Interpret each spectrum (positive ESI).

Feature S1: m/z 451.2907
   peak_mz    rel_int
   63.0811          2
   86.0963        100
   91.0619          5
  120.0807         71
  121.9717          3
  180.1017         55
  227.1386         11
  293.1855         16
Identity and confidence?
Ranked ion formulas (unconfirmed): C23H39N4O5+ (92% of fragment height). If right, neutral C23H38N4O5, [M+H]+. If C23H39N4O5+: main product ions: 293.1855 C16H25N2O3+, 227.1386 C11H19N2O3+, 180.1017 C10H14NO2+, 120.0807 C8H10N+, 86.0963 C5H12N+. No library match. Observed at 329 s.

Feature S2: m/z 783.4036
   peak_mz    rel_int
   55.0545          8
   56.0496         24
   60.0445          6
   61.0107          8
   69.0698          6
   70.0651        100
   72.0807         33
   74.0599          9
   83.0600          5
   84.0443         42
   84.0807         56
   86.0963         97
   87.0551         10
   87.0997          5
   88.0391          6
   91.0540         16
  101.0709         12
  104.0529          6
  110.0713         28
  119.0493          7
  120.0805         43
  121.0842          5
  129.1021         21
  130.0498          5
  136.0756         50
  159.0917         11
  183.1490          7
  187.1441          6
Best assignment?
Fragments with one fitting formula: 159.0917 C10H11N2+, 136.0756 C8H10NO+, 129.1021 C6H13N2O+, 120.0805 C8H10N+, 110.0713 C5H8N3+, 101.0709 C4H9N2O+, 91.0540 C7H7+, 88.0391 C3H6NO2+, 87.0551 C3H7N2O+, 86.0963 C5H12N+, 84.0807 C5H10N+, 84.0443 C4H6NO+, 74.0599 C3H8NO+, 72.0807 C4H10N+, 70.0651 C4H8N+, 69.0698 C5H9+, 60.0445 C2H6NO+, 56.0496 C3H6N+, 55.0545 C4H7+. Often a marker: 136.0756 (tyrosine immonium), 120.0805 (phenylalanine immonium), 110.0713 (histidine immonium); isomers are possible. Formula: undetermined. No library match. Observed at 325 s.

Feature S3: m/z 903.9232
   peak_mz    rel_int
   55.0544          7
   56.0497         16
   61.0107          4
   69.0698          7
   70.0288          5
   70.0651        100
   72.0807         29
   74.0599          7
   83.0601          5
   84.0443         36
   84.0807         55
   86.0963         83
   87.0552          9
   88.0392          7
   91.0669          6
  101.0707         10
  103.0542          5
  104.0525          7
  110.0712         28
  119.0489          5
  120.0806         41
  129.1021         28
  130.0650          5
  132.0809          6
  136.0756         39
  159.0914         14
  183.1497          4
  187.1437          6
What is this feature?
Fragments with one fitting formula: 159.0914 C10H11N2+, 136.0756 C8H10NO+, 132.0809 C9H10N+, 130.0650 C9H8N+, 129.1021 C6H13N2O+, 120.0806 C8H10N+, 110.0712 C5H8N3+, 101.0707 C4H9N2O+, 88.0392 C3H6NO2+, 87.0552 C3H7N2O+, 86.0963 C5H12N+, 84.0807 C5H10N+, 84.0443 C4H6NO+, 74.0599 C3H8NO+, 72.0807 C4H10N+, 70.0651 C4H8N+, 70.0288 C3H4NO+, 69.0698 C5H9+, 56.0497 C3H6N+, 55.0544 C4H7+. Often a marker: 136.0756 (tyrosine immonium), 120.0806 (phenylalanine immonium), 110.0712 (histidine immonium); isomers are possible. Formula: undetermined. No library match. Observed at 325 s.

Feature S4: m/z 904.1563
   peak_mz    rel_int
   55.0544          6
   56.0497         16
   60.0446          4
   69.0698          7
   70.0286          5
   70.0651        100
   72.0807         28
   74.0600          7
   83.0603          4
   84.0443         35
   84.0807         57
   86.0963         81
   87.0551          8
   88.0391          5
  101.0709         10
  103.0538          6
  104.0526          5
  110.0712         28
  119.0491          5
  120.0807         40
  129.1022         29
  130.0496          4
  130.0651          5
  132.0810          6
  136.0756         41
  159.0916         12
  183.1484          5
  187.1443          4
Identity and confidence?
Fragments with one fitting formula: 159.0916 C10H11N2+, 136.0756 C8H10NO+, 132.0810 C9H10N+, 130.0651 C9H8N+, 129.1022 C6H13N2O+, 120.0807 C8H10N+, 110.0712 C5H8N3+, 103.0538 C8H7+, 101.0709 C4H9N2O+, 87.0551 C3H7N2O+, 86.0963 C5H12N+, 84.0807 C5H10N+, 84.0443 C4H6NO+, 74.0600 C3H8NO+, 72.0807 C4H10N+, 70.0651 C4H8N+, 69.0698 C5H9+, 56.0497 C3H6N+, 55.0544 C4H7+. Often a marker: 136.0756 (tyrosine immonium), 120.0807 (phenylalanine immonium), 110.0712 (histidine immonium); isomers are possible. Formula: undetermined. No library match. Observed at 323 s.

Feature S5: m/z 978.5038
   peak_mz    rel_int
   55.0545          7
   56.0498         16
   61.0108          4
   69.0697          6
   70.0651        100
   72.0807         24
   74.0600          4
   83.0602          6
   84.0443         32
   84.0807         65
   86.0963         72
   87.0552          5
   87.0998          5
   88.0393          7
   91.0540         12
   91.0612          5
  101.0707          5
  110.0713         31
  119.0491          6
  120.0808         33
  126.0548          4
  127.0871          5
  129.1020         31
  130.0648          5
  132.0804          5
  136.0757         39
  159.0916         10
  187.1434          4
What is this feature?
Fragments with one fitting formula: 159.0916 C10H11N2+, 136.0757 C8H10NO+, 132.0804 C9H10N+, 129.1020 C6H13N2O+, 120.0808 C8H10N+, 110.0713 C5H8N3+, 101.0707 C4H9N2O+, 91.0540 C7H7+, 88.0393 C3H6NO2+, 87.0552 C3H7N2O+, 86.0963 C5H12N+, 84.0807 C5H10N+, 84.0443 C4H6NO+, 83.0602 C4H7N2+, 72.0807 C4H10N+, 70.0651 C4H8N+, 69.0697 C5H9+, 56.0498 C3H6N+, 55.0545 C4H7+. Often a marker: 136.0757 (tyrosine immonium), 120.0808 (phenylalanine immonium), 110.0713 (histidine immonium); isomers are possible. Formula: undetermined. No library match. Observed at 324 s.

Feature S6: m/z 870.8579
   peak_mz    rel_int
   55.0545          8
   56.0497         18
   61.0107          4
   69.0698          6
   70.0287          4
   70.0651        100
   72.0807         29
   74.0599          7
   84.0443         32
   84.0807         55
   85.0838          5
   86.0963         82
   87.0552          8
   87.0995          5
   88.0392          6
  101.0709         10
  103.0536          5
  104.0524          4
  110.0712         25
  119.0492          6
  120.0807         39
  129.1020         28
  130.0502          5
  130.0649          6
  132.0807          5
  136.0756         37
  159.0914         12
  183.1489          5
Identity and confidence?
Fragments with one fitting formula: 159.0914 C10H11N2+, 136.0756 C8H10NO+, 132.0807 C9H10N+, 130.0649 C9H8N+, 129.1020 C6H13N2O+, 120.0807 C8H10N+, 110.0712 C5H8N3+, 101.0709 C4H9N2O+, 88.0392 C3H6NO2+, 87.0552 C3H7N2O+, 86.0963 C5H12N+, 84.0807 C5H10N+, 84.0443 C4H6NO+, 74.0599 C3H8NO+, 72.0807 C4H10N+, 70.0651 C4H8N+, 69.0698 C5H9+, 56.0497 C3H6N+, 55.0545 C4H7+. Often a marker: 136.0756 (tyrosine immonium), 120.0807 (phenylalanine immonium), 110.0712 (histidine immonium); isomers are possible. Formula: undetermined. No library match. Observed at 333 s.

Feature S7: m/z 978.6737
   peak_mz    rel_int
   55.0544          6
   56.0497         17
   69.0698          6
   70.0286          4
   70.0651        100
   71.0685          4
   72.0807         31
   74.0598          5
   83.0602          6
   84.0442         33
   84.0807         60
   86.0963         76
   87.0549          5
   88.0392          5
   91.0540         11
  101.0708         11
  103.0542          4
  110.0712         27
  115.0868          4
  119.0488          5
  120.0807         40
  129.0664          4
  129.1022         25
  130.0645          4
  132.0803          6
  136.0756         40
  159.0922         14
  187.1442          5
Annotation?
Fragments with one fitting formula: 136.0756 C8H10NO+, 132.0803 C9H10N+, 129.1022 C6H13N2O+, 120.0807 C8H10N+, 110.0712 C5H8N3+, 101.0708 C4H9N2O+, 91.0540 C7H7+, 86.0963 C5H12N+, 84.0807 C5H10N+, 84.0442 C4H6NO+, 83.0602 C4H7N2+, 74.0598 C3H8NO+, 72.0807 C4H10N+, 70.0651 C4H8N+, 69.0698 C5H9+, 56.0497 C3H6N+, 55.0544 C4H7+. Often a marker: 136.0756 (tyrosine immonium), 120.0807 (phenylalanine immonium), 110.0712 (histidine immonium); isomers are possible. Formula: undetermined. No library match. Observed at 324 s.

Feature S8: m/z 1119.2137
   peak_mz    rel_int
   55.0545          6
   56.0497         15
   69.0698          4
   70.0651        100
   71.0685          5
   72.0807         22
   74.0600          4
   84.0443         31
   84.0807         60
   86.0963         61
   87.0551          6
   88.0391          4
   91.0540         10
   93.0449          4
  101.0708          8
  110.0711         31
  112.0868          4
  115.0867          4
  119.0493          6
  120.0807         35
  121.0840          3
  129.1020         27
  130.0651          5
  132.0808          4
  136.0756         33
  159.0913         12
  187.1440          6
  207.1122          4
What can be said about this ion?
Fragments with one fitting formula: 159.0913 C10H11N2+, 136.0756 C8H10NO+, 129.1020 C6H13N2O+, 120.0807 C8H10N+, 110.0711 C5H8N3+, 101.0708 C4H9N2O+, 91.0540 C7H7+, 87.0551 C3H7N2O+, 86.0963 C5H12N+, 84.0807 C5H10N+, 84.0443 C4H6NO+, 72.0807 C4H10N+, 70.0651 C4H8N+, 56.0497 C3H6N+, 55.0545 C4H7+. Often a marker: 136.0756 (tyrosine immonium), 120.0807 (phenylalanine immonium), 110.0711 (histidine immonium); isomers are possible. Formula: undetermined. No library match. Observed at 329 s.

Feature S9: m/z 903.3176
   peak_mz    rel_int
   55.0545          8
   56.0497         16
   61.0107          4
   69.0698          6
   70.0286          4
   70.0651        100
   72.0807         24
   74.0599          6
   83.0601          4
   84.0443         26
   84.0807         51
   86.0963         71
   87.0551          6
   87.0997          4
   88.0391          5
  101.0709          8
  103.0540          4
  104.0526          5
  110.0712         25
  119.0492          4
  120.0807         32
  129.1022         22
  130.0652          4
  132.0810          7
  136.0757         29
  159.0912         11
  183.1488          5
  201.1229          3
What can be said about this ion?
Fragments with one fitting formula: 159.0912 C10H11N2+, 136.0757 C8H10NO+, 132.0810 C9H10N+, 129.1022 C6H13N2O+, 120.0807 C8H10N+, 110.0712 C5H8N3+, 101.0709 C4H9N2O+, 87.0551 C3H7N2O+, 86.0963 C5H12N+, 84.0807 C5H10N+, 84.0443 C4H6NO+, 74.0599 C3H8NO+, 72.0807 C4H10N+, 70.0651 C4H8N+, 69.0698 C5H9+, 56.0497 C3H6N+, 55.0545 C4H7+. Often a marker: 136.0757 (tyrosine immonium), 120.0807 (phenylalanine immonium), 110.0712 (histidine immonium); isomers are possible. Formula: undetermined. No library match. Observed at 321 s.

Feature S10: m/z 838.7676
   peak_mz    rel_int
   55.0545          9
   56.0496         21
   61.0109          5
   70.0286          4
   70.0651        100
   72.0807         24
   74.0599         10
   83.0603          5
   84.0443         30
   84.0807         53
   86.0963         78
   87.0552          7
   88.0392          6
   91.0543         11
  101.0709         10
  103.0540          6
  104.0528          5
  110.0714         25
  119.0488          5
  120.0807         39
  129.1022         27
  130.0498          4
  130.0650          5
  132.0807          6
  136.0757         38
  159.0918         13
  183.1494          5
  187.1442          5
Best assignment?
Fragments with one fitting formula: 159.0918 C10H11N2+, 136.0757 C8H10NO+, 132.0807 C9H10N+, 129.1022 C6H13N2O+, 120.0807 C8H10N+, 110.0714 C5H8N3+, 103.0540 C8H7+, 101.0709 C4H9N2O+, 91.0543 C7H7+, 88.0392 C3H6NO2+, 87.0552 C3H7N2O+, 86.0963 C5H12N+, 84.0807 C5H10N+, 84.0443 C4H6NO+, 74.0599 C3H8NO+, 72.0807 C4H10N+, 70.0651 C4H8N+, 56.0496 C3H6N+, 55.0545 C4H7+. Often a marker: 136.0757 (tyrosine immonium), 120.0807 (phenylalanine immonium), 110.0714 (histidine immonium); isomers are possible. Formula: undetermined. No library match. Observed at 322 s.

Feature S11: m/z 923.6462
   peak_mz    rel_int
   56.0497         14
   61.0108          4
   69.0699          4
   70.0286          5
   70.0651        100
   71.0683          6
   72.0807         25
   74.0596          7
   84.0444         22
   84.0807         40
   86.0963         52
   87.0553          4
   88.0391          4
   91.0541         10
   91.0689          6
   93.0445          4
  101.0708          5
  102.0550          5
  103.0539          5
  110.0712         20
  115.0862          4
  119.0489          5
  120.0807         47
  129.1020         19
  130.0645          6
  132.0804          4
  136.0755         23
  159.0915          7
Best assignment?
Fragments with one fitting formula: 159.0915 C10H11N2+, 136.0755 C8H10NO+, 130.0645 C9H8N+, 129.1020 C6H13N2O+, 120.0807 C8H10N+, 110.0712 C5H8N3+, 101.0708 C4H9N2O+, 91.0541 C7H7+, 86.0963 C5H12N+, 84.0807 C5H10N+, 84.0444 C4H6NO+, 74.0596 C3H8NO+, 72.0807 C4H10N+, 70.0651 C4H8N+, 56.0497 C3H6N+. Often a marker: 136.0755 (tyrosine immonium), 120.0807 (phenylalanine immonium), 110.0712 (histidine immonium); isomers are possible. Formula: undetermined. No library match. Observed at 325 s.

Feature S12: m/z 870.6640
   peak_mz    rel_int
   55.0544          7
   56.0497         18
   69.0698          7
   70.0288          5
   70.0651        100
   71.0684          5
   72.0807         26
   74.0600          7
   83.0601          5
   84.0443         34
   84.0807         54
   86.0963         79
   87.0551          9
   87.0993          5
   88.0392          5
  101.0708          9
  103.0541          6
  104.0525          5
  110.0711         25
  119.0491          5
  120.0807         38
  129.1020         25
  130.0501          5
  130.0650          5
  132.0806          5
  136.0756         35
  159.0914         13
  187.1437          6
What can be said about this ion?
Fragments with one fitting formula: 159.0914 C10H11N2+, 136.0756 C8H10NO+, 132.0806 C9H10N+, 130.0650 C9H8N+, 129.1020 C6H13N2O+, 120.0807 C8H10N+, 110.0711 C5H8N3+, 103.0541 C8H7+, 101.0708 C4H9N2O+, 88.0392 C3H6NO2+, 87.0551 C3H7N2O+, 86.0963 C5H12N+, 84.0807 C5H10N+, 84.0443 C4H6NO+, 74.0600 C3H8NO+, 72.0807 C4H10N+, 70.0651 C4H8N+, 69.0698 C5H9+, 56.0497 C3H6N+, 55.0544 C4H7+. Often a marker: 136.0756 (tyrosine immonium), 120.0807 (phenylalanine immonium), 110.0711 (histidine immonium); isomers are possible. Formula: undetermined. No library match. Observed at 328 s.

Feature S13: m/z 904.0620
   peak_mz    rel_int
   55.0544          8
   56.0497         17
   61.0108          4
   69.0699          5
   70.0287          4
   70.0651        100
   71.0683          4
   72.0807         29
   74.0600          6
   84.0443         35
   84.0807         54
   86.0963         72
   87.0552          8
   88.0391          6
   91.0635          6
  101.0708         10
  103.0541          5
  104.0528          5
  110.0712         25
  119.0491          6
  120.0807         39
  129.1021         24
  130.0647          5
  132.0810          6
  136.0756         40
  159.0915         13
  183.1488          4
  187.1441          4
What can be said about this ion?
Fragments with one fitting formula: 159.0915 C10H11N2+, 136.0756 C8H10NO+, 132.0810 C9H10N+, 129.1021 C6H13N2O+, 120.0807 C8H10N+, 110.0712 C5H8N3+, 101.0708 C4H9N2O+, 88.0391 C3H6NO2+, 87.0552 C3H7N2O+, 86.0963 C5H12N+, 84.0807 C5H10N+, 84.0443 C4H6NO+, 74.0600 C3H8NO+, 72.0807 C4H10N+, 70.0651 C4H8N+, 69.0699 C5H9+, 56.0497 C3H6N+, 55.0544 C4H7+. Often a marker: 136.0756 (tyrosine immonium), 120.0807 (phenylalanine immonium), 110.0712 (histidine immonium); isomers are possible. Formula: undetermined. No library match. Observed at 332 s.

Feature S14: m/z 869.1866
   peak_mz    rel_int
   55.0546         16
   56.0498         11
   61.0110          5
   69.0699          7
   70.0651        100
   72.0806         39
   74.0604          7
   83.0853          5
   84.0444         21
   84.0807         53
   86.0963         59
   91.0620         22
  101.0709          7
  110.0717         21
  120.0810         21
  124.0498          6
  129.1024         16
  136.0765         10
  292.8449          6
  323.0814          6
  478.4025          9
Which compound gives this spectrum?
Fragments with one fitting formula: 129.1024 C6H13N2O+, 124.0498 C5H6N3O+, 120.0810 C8H10N+, 101.0709 C4H9N2O+, 86.0963 C5H12N+, 84.0807 C5H10N+, 84.0444 C4H6NO+, 83.0853 C6H11+, 74.0604 C3H8NO+, 72.0806 C4H10N+, 70.0651 C4H8N+, 69.0699 C5H9+, 56.0498 C3H6N+, 55.0546 C4H7+. Often a marker: 120.0810 (phenylalanine immonium), 86.0963 (leucine or isoleucine immonium), 84.0807 (lysine or pipecolate immonium); isomers are possible. Formula: undetermined. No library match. Observed at 326 s.

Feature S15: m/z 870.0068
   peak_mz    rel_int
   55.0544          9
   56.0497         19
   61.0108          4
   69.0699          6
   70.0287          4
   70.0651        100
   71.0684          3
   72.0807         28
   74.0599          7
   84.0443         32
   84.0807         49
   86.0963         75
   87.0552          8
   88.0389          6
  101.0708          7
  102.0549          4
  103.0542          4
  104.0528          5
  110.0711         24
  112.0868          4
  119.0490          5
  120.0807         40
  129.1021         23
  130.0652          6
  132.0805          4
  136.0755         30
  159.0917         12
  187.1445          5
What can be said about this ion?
Fragments with one fitting formula: 159.0917 C10H11N2+, 136.0755 C8H10NO+, 130.0652 C9H8N+, 129.1021 C6H13N2O+, 120.0807 C8H10N+, 110.0711 C5H8N3+, 101.0708 C4H9N2O+, 88.0389 C3H6NO2+, 87.0552 C3H7N2O+, 86.0963 C5H12N+, 84.0807 C5H10N+, 84.0443 C4H6NO+, 74.0599 C3H8NO+, 72.0807 C4H10N+, 70.0651 C4H8N+, 69.0699 C5H9+, 56.0497 C3H6N+, 55.0544 C4H7+. Often a marker: 136.0755 (tyrosine immonium), 120.0807 (phenylalanine immonium), 110.0711 (histidine immonium); isomers are possible. Formula: undetermined. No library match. Observed at 325 s.

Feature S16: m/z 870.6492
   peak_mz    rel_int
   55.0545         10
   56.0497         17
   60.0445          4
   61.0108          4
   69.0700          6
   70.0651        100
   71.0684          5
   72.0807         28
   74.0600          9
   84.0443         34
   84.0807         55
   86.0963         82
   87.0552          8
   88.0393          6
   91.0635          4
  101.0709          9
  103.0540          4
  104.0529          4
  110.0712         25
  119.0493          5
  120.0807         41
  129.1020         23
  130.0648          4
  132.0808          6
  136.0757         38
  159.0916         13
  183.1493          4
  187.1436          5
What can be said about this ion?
Fragments with one fitting formula: 159.0916 C10H11N2+, 136.0757 C8H10NO+, 132.0808 C9H10N+, 129.1020 C6H13N2O+, 120.0807 C8H10N+, 110.0712 C5H8N3+, 101.0709 C4H9N2O+, 88.0393 C3H6NO2+, 87.0552 C3H7N2O+, 86.0963 C5H12N+, 84.0807 C5H10N+, 84.0443 C4H6NO+, 74.0600 C3H8NO+, 72.0807 C4H10N+, 70.0651 C4H8N+, 69.0700 C5H9+, 56.0497 C3H6N+, 55.0545 C4H7+. Often a marker: 136.0757 (tyrosine immonium), 120.0807 (phenylalanine immonium), 110.0712 (histidine immonium); isomers are possible. Formula: undetermined. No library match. Observed at 322 s.

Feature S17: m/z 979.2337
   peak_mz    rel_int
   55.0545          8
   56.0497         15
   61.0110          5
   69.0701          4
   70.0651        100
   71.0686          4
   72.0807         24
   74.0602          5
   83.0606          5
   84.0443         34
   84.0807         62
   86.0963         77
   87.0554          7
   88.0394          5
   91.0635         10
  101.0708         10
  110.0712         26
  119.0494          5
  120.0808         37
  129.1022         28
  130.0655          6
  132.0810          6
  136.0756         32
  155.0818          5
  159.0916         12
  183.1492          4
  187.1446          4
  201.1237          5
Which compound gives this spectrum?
Fragments with one fitting formula: 159.0916 C10H11N2+, 155.0818 C7H11N2O2+, 136.0756 C8H10NO+, 132.0810 C9H10N+, 130.0655 C9H8N+, 129.1022 C6H13N2O+, 120.0808 C8H10N+, 110.0712 C5H8N3+, 101.0708 C4H9N2O+, 88.0394 C3H6NO2+, 87.0554 C3H7N2O+, 86.0963 C5H12N+, 84.0807 C5H10N+, 84.0443 C4H6NO+, 83.0606 C4H7N2+, 74.0602 C3H8NO+, 72.0807 C4H10N+, 70.0651 C4H8N+, 56.0497 C3H6N+, 55.0545 C4H7+. Often a marker: 136.0756 (tyrosine immonium), 120.0808 (phenylalanine immonium), 110.0712 (histidine immonium); isomers are possible. Formula: undetermined. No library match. Observed at 332 s.

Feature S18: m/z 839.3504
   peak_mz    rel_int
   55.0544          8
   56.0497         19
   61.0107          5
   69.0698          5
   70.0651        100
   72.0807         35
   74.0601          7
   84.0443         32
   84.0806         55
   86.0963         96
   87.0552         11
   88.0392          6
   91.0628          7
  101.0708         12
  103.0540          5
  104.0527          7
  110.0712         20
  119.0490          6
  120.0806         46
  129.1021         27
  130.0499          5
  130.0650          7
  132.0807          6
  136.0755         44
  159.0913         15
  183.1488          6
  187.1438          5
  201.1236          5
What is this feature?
Fragments with one fitting formula: 159.0913 C10H11N2+, 136.0755 C8H10NO+, 132.0807 C9H10N+, 130.0650 C9H8N+, 130.0499 C5H8NO3+, 129.1021 C6H13N2O+, 120.0806 C8H10N+, 110.0712 C5H8N3+, 103.0540 C8H7+, 101.0708 C4H9N2O+, 88.0392 C3H6NO2+, 87.0552 C3H7N2O+, 86.0963 C5H12N+, 84.0806 C5H10N+, 84.0443 C4H6NO+, 74.0601 C3H8NO+, 72.0807 C4H10N+, 70.0651 C4H8N+, 69.0698 C5H9+, 56.0497 C3H6N+, 55.0544 C4H7+. Often a marker: 136.0755 (tyrosine immonium), 120.0806 (phenylalanine immonium), 110.0712 (histidine immonium); isomers are possible. Formula: undetermined. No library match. Observed at 329 s.

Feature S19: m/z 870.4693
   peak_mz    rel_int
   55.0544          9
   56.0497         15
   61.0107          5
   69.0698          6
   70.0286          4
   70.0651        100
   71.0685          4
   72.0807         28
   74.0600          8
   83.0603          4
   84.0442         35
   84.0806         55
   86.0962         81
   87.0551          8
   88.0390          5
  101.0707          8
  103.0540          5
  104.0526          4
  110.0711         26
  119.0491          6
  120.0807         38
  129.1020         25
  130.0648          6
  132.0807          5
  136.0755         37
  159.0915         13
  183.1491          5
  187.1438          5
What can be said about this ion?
Fragments with one fitting formula: 159.0915 C10H11N2+, 136.0755 C8H10NO+, 132.0807 C9H10N+, 130.0648 C9H8N+, 129.1020 C6H13N2O+, 120.0807 C8H10N+, 110.0711 C5H8N3+, 103.0540 C8H7+, 101.0707 C4H9N2O+, 88.0390 C3H6NO2+, 87.0551 C3H7N2O+, 86.0962 C5H12N+, 84.0806 C5H10N+, 84.0442 C4H6NO+, 74.0600 C3H8NO+, 72.0807 C4H10N+, 70.0651 C4H8N+, 69.0698 C5H9+, 56.0497 C3H6N+, 55.0544 C4H7+. Often a marker: 136.0755 (tyrosine immonium), 120.0807 (phenylalanine immonium), 110.0711 (histidine immonium); isomers are possible. Formula: undetermined. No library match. Observed at 333 s.

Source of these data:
Source: Mus musculus
Mass spectrometer: Q Exactive
Preparation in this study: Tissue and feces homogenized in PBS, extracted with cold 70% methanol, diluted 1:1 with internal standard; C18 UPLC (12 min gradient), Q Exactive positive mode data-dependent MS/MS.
Genotype: wild type
Extract: 70% methanol
Material: liver
Data set: BAAT knockout mouse metabolome
